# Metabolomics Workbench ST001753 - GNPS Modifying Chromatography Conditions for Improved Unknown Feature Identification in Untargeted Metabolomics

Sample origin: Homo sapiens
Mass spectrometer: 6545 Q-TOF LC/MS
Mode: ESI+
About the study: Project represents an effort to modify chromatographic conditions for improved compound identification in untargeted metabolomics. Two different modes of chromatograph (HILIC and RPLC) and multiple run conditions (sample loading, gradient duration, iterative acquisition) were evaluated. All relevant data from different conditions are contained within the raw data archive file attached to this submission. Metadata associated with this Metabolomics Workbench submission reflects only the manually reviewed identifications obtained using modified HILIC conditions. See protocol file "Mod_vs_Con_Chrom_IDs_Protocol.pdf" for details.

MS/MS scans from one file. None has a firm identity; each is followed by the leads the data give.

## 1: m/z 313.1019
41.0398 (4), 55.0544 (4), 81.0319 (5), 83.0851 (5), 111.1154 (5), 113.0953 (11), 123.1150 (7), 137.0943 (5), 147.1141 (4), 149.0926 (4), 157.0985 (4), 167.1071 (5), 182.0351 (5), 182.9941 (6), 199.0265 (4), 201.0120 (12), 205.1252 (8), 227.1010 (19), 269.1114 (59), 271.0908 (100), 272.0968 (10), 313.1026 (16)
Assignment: Mass differences fit C2H2O to 271.0908, CO2 to 269.1114, C3H2O3 to 227.1010. By mass alone: 83.0851 C6H11+.

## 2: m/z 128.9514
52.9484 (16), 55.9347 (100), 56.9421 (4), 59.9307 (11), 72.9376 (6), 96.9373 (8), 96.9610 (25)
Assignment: Likely inorganic or metal-containing ion.

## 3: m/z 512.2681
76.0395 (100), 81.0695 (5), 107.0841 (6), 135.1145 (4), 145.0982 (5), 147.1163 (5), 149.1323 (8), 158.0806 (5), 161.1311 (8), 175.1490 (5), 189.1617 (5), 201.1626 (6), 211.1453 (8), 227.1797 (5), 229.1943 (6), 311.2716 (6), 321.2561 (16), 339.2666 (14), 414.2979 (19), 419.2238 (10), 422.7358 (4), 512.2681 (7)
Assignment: Best ion formula, uncertain: C26H42NO7S+. Likely class: Steroids and steroid derivatives.
Peaks: m/z 512.2681 precursor; m/z 419.2238 C24H35O4S+ (loss of C2H7NO3); m/z 414.2979 C26H40NO3+ (loss of H2O4S); m/z 339.2666 C24H35O+ (loss of C2H7NO6S); m/z 321.2561 C24H33+ (loss of C2H9NO7S); m/z 311.2716 C23H35+; m/z 229.1943 C17H25+; m/z 227.1797 C17H23+; m/z 201.1626 C15H21+; m/z 161.1311 C12H17+; m/z 158.0806 C7H12NO3+; m/z 149.1323 C11H17+; m/z 147.1163 C11H15+; m/z 81.0695 C6H9+; m/z 76.0395 C2H6NO2+
Possible structures (probability): CC(CCC(=O)NCC(=O)O)C1CCC2C3CC=C4CC(OS(=O)(=O)O)CCC4(C)C3CCC12C as [M+H]+, p=27%; CC(CCC(=O)NCC(=O)O)C1CCC2C3C(O)CC4CC(OS(=O)(=O)O)CCC4(C)C3CCC12C as [M+H-H2O]+, p=5%; none of these, p=68%

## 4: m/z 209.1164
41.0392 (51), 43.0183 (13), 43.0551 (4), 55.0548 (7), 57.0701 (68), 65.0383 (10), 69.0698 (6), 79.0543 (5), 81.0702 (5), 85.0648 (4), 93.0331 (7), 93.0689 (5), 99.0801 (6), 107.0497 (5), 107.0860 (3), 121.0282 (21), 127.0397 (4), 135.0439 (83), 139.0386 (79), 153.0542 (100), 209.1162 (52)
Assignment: C12H17O3+; most likely C12H16O3 as [M+H]+. No structure assigned.
Peaks: m/z 209.1162 precursor; m/z 153.0542 C8H9O3+ (loss of C4H8); m/z 139.0386 C7H7O3+ (loss of C5H10); m/z 135.0439 C8H7O2+ (loss of C4H10O); m/z 121.0282 C7H5O2+ (loss of C5H12O); m/z 107.0497 C7H7O+ (loss of C5H10O2); m/z 99.0801 C6H11O+ (loss of C6H6O2); m/z 93.0689 C7H9+ (loss of C5H8O3); m/z 93.0331 C6H5O+ (loss of C6H12O2); m/z 81.0702 C6H9+ (loss of C6H8O3); m/z 79.0543 C6H7+ (loss of C6H10O3); m/z 69.0698 C5H9+ (loss of C7H8O3); m/z 65.0383 C5H5+ (loss of C7H12O3); m/z 57.0701 C4H9+ (loss of C8H8O3); m/z 55.0548 C4H7+ (loss of C8H10O3); m/z 43.0551 C3H7+ (loss of C9H10O3); m/z 43.0183 C2H3O+ (loss of C10H14O2); m/z 41.0392 C3H5+ (loss of C9H12O3)

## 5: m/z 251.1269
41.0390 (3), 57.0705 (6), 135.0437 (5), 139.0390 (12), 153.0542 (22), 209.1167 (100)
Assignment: C14H19O4+; most likely C14H18O4 as [M+H]+. No structure assigned.
Peaks: m/z 209.1167 C12H17O3+ (loss of C2H2O); m/z 153.0542 C8H9O3+ (loss of C6H10O); m/z 139.0390 C7H7O3+ (loss of C7H12O); m/z 135.0437 C8H7O2+ (loss of C6H12O2); m/z 57.0705 C4H9+ (loss of C10H10O4)

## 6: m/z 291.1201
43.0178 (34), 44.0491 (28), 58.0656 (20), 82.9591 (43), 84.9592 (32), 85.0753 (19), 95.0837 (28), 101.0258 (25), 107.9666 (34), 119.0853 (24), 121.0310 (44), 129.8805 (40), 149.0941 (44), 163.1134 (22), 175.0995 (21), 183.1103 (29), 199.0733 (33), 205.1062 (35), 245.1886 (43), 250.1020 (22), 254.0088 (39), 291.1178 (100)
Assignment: By mass alone: 119.0853 C9H11+, 85.0753 C4H9N2+, 58.0656 C3H8N+, 44.0491 C2H6N+, 43.0178 C2H3O+.

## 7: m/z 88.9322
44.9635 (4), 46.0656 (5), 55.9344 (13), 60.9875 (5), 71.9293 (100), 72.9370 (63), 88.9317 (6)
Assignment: Likely inorganic or metal-containing ion.

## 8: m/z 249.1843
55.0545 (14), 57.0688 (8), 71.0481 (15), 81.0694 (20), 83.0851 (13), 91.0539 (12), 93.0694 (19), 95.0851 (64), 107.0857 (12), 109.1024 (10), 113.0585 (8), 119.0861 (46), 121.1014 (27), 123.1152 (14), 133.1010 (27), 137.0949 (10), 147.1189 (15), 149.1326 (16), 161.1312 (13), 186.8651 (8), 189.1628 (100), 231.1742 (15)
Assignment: C16H25O2+; most likely C16H24O2 as [M+H]+. No structure assigned.
Peaks: m/z 231.1742 C16H23O+ (loss of H2O); m/z 189.1628 C14H21+ (loss of C2H4O2); m/z 161.1312 C12H17+ (loss of C4H8O2); m/z 149.1326 C11H17+ (loss of C5H8O2); m/z 137.0949 C9H13O+ (loss of C7H12O); m/z 133.1010 C10H13+ (loss of C6H12O2); m/z 121.1014 C9H13+ (loss of C7H12O2); m/z 119.0861 C9H11+ (loss of C7H14O2); m/z 113.0585 C6H9O2+ (loss of C10H16); m/z 107.0857 C8H11+ (loss of C8H14O2); m/z 95.0851 C7H11+ (loss of C9H14O2); m/z 93.0694 C7H9+ (loss of C9H16O2); m/z 91.0539 C7H7+ (loss of C9H18O2); m/z 83.0851 C6H11+ (loss of C10H14O2); m/z 81.0694 C6H9+ (loss of C10H16O2); m/z 71.0481 C4H7O+ (loss of C12H18O); m/z 57.0688 C4H9+ (loss of C12H16O2); m/z 55.0545 C4H7+ (loss of C12H18O2)

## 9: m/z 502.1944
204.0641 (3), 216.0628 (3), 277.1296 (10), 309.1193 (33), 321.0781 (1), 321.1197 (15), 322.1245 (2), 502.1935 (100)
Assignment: Best ion formula, uncertain: C26H29N3NaO6+.
Peaks: m/z 502.1935 precursor; m/z 321.1197 C17H18N2NaO3+ (loss of C9H11NO3); m/z 309.1193 C16H18N2NaO3+ (loss of C10H11NO3); m/z 277.1296 C16H18N2NaO+; m/z 216.0628 C10H11NNaO3+; m/z 204.0641 C11H10NO3+
Possible structures for C26H29N3O6 [M+Na]+ (probability): C=CC1=C(C)C(=Cc2[nH]c(Cc3[nH]c(C=O)c(C)c3CCC(=O)O)c(CCC(=O)O)c2C)NC1=O, p=21%; C=CC1=C(C)C(=O)NC1=Cc1[nH]c(Cc2[nH]c(C=O)c(C)c2CCC(=O)O)c(CCC(=O)O)c1C, p=17%; none of these, p=62%

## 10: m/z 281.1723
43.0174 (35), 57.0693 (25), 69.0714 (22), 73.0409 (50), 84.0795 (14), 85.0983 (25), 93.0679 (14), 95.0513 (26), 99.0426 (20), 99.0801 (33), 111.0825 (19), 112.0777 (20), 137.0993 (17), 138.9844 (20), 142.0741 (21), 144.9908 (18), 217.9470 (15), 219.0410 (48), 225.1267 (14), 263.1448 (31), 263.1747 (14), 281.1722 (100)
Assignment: By mass alone: 99.0801 C6H11O+, 57.0693 C4H9+, 43.0174 C2H3O+.

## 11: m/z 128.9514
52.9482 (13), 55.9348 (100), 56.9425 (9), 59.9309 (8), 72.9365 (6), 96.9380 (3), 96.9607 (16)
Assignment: Likely inorganic or metal-containing ion.

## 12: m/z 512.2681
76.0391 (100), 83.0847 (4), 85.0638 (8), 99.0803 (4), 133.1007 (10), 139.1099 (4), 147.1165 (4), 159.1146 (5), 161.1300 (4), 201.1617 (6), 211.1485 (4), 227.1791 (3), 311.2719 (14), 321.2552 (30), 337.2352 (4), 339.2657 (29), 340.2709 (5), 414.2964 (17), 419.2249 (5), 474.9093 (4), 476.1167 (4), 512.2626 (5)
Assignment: Best ion formula, uncertain: C26H42NO7S+.
Peaks: m/z 512.2626 precursor; m/z 419.2249 C24H35O4S+ (loss of C2H7NO3); m/z 337.2352 C20H33O4+ (loss of C6H9NO3S); m/z 311.2719 C23H35+; m/z 133.1007 C10H13+; m/z 85.0638 C5H9O+; m/z 76.0391 C2H6NO2+
Possible structures (probability): CC(CCC(=O)NCC(=O)O)C1CCC2C3CC=C4CC(OS(=O)(=O)O)CCC4(C)C3CCC12C as [M+H]+, p=26%; CC(CCC(=O)NCC(=O)O)C1CCC2C3C(O)CC4CC(OS(=O)(=O)O)CCC4(C)C3CCC12C as [M+H-H2O]+, p=5%; none of these, p=69%

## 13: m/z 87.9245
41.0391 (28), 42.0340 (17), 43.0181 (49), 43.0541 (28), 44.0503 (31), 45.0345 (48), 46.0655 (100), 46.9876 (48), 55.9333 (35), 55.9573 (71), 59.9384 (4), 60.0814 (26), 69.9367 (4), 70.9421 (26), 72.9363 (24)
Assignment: Unassigned.

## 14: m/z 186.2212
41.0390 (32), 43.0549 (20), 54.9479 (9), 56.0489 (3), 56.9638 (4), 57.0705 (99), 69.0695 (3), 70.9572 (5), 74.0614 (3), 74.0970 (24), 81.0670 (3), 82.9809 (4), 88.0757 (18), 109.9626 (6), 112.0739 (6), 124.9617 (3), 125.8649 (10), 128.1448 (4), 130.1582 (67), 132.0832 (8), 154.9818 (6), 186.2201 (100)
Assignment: Best ion formula, uncertain: C12H28N+. This spectrum alone may not be enough to confirm it.
Peaks: m/z 186.2201 precursor; m/z 130.1582 C8H20N+ (loss of C4H8); m/z 74.0970 C4H12N+ (loss of C8H16); m/z 57.0705 C4H9+ (loss of C8H19N); m/z 43.0549 C3H7+ (loss of C9H21N); m/z 41.0390 C3H5+ (loss of C9H23N)

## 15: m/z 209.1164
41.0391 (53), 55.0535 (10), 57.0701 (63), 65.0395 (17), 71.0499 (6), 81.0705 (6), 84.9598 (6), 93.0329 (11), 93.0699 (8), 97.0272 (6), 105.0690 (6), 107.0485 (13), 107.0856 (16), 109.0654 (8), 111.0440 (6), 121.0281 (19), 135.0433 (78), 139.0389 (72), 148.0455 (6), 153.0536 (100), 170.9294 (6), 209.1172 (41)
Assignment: C12H17O3+; most likely C12H16O3 as [M+H]+. No structure assigned.
Peaks: m/z 209.1172 precursor; m/z 153.0536 C8H9O3+ (loss of C4H8); m/z 139.0389 C7H7O3+ (loss of C5H10); m/z 135.0433 C8H7O2+ (loss of C4H10O); m/z 121.0281 C7H5O2+ (loss of C5H12O); m/z 111.0440 C6H7O2+ (loss of C6H10O); m/z 109.0654 C7H9O+ (loss of C5H8O2); m/z 107.0856 C8H11+ (loss of C4H6O3); m/z 107.0485 C7H7O+ (loss of C5H10O2); m/z 105.0690 C8H9+ (loss of C4H8O3); m/z 97.0272 C5H5O2+ (loss of C7H12O); m/z 93.0699 C7H9+ (loss of C5H8O3); m/z 93.0329 C6H5O+ (loss of C6H12O2); m/z 81.0705 C6H9+ (loss of C6H8O3); m/z 71.0499 C4H7O+ (loss of C8H10O2); m/z 57.0701 C4H9+ (loss of C8H8O3); m/z 55.0535 C4H7+ (loss of C8H10O3); m/z 41.0391 C3H5+ (loss of C9H12O3)
